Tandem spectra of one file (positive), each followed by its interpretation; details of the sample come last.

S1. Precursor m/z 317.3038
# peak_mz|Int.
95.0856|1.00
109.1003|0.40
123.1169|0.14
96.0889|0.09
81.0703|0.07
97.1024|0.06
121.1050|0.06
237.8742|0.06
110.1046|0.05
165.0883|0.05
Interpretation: Best ion formula, uncertain: C19H41O3+. This ion alone may not settle the call. RT 10.0 min.
Peaks: 123.1169 = C9H15+; 109.1003 = C8H13+; 95.0856 = C7H11+; 81.0703 = C6H9+

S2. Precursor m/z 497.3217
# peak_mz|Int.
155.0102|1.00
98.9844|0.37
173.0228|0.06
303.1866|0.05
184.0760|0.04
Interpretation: Tentatively the lipid LPG O-18:1 (C24H49O8P, [M+H]+). RT 10.0 min.
Peaks: 155.0102 = C3H8O5P+; 98.9844 = H4O4P+

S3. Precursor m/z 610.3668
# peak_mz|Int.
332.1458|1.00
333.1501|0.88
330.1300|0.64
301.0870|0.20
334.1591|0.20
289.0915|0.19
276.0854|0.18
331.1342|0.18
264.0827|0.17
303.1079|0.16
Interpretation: Ranked ion formulas (unconfirmed): C29H57NO10P+ (score 0.11, explains 93%). RT 10.0 min.

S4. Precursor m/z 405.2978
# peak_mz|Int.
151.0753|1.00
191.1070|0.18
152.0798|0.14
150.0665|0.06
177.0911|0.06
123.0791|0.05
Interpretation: Likely 11'-Carboxy-gamma-chromanol, Cc1c(O)cc2c(c1C)OC(C)(CCCC(C)CCCC(C)CCC(=O)O)CC2 or a close isomer (C25H40O4, [M+H]+). Class: Prenol lipids. RT 10.1 min.
Possible structures for C25H40O4 [M+H]+ (probability): 11'-Carboxy-gamma-chromanol, Cc1c(O)cc2c(c1C)OC(C)(CCCC(C)CCCC(C)CCC(=O)O)CC2 (70%); not listed (30%)
Peaks: 191.1070 = C12H15O2+; 177.0911 = C11H13O2+; 151.0753 = C9H11O2+

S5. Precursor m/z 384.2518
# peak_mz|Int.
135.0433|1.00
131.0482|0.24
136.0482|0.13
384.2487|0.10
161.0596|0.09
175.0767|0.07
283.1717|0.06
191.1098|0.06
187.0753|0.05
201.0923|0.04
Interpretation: The ion is C24H34NO3+. Class: Benzodioxoles. This scan alone may not settle the call. RT 10.1 min.
Peaks: 384.2487 = precursor; 187.0753 = C12H11O2+; 161.0596 = C10H9O2+; 135.0433 = C8H7O2+; 131.0482 = C9H7O+

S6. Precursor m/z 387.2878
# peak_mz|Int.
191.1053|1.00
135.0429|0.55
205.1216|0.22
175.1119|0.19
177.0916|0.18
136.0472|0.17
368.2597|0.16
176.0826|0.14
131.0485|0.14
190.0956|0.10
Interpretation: Best ion formula, uncertain: C25H39O3+. This ion alone may not settle the call. RT 10.1 min.
Peaks: 205.1216 = C13H17O2+; 191.1053 = C12H15O2+; 177.0916 = C11H13O2+; 176.0826 = C11H12O2+•; 175.1119 = C12H15O+; 131.0485 = C9H7O+

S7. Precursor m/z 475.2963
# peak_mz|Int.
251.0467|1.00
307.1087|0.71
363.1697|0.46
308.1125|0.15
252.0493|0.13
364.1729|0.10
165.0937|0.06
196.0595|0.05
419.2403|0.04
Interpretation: Likely formula C28H43O4P ([M+H]+, ion C28H44O4P+). Class: Organic phosphoric acids and derivatives. RT 10.2 min.
Possible structures for C28H43O4P [M+H]+ (probability): bis(2,4-ditert-butylphenyl) hydrogen phosphate, CC(C)(C)c1ccc(OP(=O)(O)Oc2ccc(C(C)(C)C)cc2C(C)(C)C)c(C(C)(C)C)c1 (30%); bis(2,6-ditert-butylphenyl) hydrogen phosphate, CC(C)(C)c1cccc(C(C)(C)C)c1OP(=O)(O)Oc1c(C(C)(C)C)cccc1C(C)(C)C (7%); CC(C)(C)CC(C)(C)c1ccc(OP(=O)(O)Oc2ccc(C(C)(C)CC(C)(C)C)cc2)cc1 (4%); bis(3,5-ditert-butylphenyl) hydrogen phosphate, CC(C)(C)c1cc(OP(=O)(O)Oc2cc(C(C)(C)C)cc(C(C)(C)C)c2)cc(C(C)(C)C)c1 (3%); not listed (56%)
Peaks: 363.1697 = C20H28O4P+; 307.1087 = C16H20O4P+; 251.0467 = C12H12O4P+

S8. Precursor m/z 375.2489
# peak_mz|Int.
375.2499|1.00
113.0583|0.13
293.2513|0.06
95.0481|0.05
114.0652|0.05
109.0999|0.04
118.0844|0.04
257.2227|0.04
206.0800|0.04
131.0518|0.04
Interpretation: Best ion formula, uncertain: C21H36NaO4+. This scan alone may not settle the call. RT 10.3 min.

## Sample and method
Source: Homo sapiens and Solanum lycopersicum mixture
Mass spectrometer: maXis
Study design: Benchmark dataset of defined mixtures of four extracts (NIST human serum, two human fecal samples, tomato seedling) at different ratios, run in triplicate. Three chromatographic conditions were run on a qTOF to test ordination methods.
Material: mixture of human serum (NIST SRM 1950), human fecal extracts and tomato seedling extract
Serum percent: 20
Extract: 70/30 methanol/water, SPE Oasis HLB
Title: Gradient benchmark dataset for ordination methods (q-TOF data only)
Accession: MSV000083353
